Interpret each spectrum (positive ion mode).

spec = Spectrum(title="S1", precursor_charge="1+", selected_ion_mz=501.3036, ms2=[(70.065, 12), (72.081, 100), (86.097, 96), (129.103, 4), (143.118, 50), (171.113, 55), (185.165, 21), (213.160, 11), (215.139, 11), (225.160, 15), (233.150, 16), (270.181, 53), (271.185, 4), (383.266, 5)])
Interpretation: Tentative composition C22H41N6O7+. Confidence 0.80. RT = 132 s.
Annotated peaks: 383.266 C19H35N4O4+; 270.181 C13H24N3O3+; 233.150 C10H21N2O4+; 225.160 C12H21N2O2+; 215.139 C10H19N2O3+; 213.160 C11H21N2O2+; 185.165 C10H21N2O+; 171.113 C8H15N2O2+; 143.118 C7H15N2O+; 86.097 C5H12N+; 72.081 C4H10N+; 70.065 C4H8N+

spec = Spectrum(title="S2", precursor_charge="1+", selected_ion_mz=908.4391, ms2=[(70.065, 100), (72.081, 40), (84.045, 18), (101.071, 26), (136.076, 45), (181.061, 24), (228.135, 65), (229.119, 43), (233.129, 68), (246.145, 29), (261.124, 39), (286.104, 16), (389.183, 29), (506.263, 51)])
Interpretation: Tentative composition C40H62N9O15+. Confidence 0.57. RT = 136 s.
Annotated peaks: 286.104 C11H16N3O6+; 261.124 C14H17N2O3+; 246.145 C10H20N3O4+; 233.129 C13H17N2O2+; 229.119 C10H17N2O4+; 228.135 C10H18N3O3+; 181.061 C8H9N2O3+; 136.076 C8H10NO+; 101.071 C4H9N2O+; 84.045 C4H6NO+; 72.081 C4H10N+; 70.065 C4H8N+

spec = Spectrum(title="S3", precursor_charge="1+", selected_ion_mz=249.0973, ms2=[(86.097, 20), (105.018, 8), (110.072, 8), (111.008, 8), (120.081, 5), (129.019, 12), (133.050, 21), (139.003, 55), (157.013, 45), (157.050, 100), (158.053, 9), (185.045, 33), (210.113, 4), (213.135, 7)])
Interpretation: Low-mass fragments fit 133.050 C5H9O4+, 129.019 C5H5O4+, 110.072 C5H8N3+, 105.018 C3H5O4+, 86.097 C5H12N+. No confident formula. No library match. RT = 136 s

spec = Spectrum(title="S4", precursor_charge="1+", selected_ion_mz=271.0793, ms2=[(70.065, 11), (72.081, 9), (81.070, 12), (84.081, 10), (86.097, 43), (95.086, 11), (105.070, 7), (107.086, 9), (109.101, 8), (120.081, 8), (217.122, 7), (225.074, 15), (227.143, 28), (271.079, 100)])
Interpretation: Mass differences fit CH2O2 to 225.074. Low-mass fragments fit 120.081 C8H10N+, 107.086 C8H11+, 105.070 C8H9+, 84.081 C5H10N+, 81.070 C6H9+, 70.065 C4H8N+. No confident formula. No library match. RT = 136 s

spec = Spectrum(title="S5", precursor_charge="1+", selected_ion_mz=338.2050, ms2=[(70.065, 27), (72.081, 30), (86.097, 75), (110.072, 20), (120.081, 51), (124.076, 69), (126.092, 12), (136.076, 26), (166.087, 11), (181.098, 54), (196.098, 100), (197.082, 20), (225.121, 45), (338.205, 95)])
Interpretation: C15H29N3NaO4+; most likely C15H29N3O4 as [M+Na]+. No structure assigned. Confidence 0.87. RT = 138 s.
Annotated peaks: 338.205 precursor; 225.121 C9H18N2NaO3+; 197.082 C10H13O4+; 196.098 C10H14NO3+; 181.098 C9H13N2O2+; 166.087 C9H12NO2+; 136.076 C8H10NO+; 126.092 C7H12NO+; 124.076 C7H10NO+; 120.081 C8H10N+; 110.072 C5H8N3+; 86.097 C5H12N+; 72.081 C4H10N+; 70.065 C4H8N+

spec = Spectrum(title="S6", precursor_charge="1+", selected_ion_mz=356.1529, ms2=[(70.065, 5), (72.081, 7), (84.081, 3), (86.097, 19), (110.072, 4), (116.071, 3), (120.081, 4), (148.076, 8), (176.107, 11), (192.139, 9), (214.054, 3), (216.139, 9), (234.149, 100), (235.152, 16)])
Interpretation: Candidate ion formulas, none certain: C17H26NO5S+, score 0.86. If right, neutral C17H25NO5S, [M+H]+. If C17H26NO5S+: peaks explained: 234.149 C14H20NO2+, 216.139 C14H18NO+, 192.139 C12H18NO+, 176.107 C11H14NO+, 148.076 C9H10NO+, 86.097 C5H12N+, 72.081 C4H10N+, 70.065 C4H8N+. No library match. RT = 139 s

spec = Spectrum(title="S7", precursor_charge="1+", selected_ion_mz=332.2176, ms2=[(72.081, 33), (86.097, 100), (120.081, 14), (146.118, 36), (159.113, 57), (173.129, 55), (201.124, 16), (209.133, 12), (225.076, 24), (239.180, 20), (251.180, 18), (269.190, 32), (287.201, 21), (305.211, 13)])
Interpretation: Tentatively Ser-Ile-Leu, CCC(C)C(NC(=O)C(N)CO)C(=O)NC(CC(C)C)C(=O)O or a related isomer (C15H29N3O5, [M+H]+). A better scan would help confirm this. Confidence 0.50. RT = 140 s.
Annotated peaks: 201.124 C9H17N2O3+; 173.129 C8H17N2O2+; 159.113 C7H15N2O2+; 146.118 C7H16NO2+; 120.081 C8H10N+; 86.097 C5H12N+; 72.081 C4H10N+

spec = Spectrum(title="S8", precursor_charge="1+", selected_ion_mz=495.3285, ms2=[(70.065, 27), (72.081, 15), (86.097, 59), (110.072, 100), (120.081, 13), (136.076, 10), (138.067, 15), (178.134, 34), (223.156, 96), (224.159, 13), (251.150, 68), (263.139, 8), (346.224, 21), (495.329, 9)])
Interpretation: C24H43N6O5+; most likely C24H42N6O5 as [M+H]+. No structure assigned. Confidence 0.86. RT = 144 s.
Annotated peaks: 495.329 precursor; 346.224 C18H28N5O2+; 263.139 C14H19N2O3+; 251.150 C12H19N4O2+; 178.134 C10H16N3+; 138.067 C6H8N3O+; 136.076 C8H10NO+; 120.081 C8H10N+; 110.072 C5H8N3+; 86.097 C5H12N+; 72.081 C4H10N+; 70.065 C4H8N+

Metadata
Species: Mus musculus
Instrument: Q-Exactive
Sample metadata: material: feces
Study: assorted dataset
Accession: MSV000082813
